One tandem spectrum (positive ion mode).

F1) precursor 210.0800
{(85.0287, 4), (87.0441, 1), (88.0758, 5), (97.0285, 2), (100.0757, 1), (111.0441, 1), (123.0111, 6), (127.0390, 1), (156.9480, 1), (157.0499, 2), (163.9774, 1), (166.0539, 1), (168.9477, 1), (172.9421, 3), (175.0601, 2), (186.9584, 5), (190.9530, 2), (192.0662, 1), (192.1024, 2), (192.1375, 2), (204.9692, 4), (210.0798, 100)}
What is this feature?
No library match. No confident formula. Small ions: 100.0757 C5H10NO+, 88.0758 C4H10NO+, 87.0441 C4H7O2+. RT 0.7 min.

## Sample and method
Source given for the study: environmental samples
MS platform: Q Exactive
Preparation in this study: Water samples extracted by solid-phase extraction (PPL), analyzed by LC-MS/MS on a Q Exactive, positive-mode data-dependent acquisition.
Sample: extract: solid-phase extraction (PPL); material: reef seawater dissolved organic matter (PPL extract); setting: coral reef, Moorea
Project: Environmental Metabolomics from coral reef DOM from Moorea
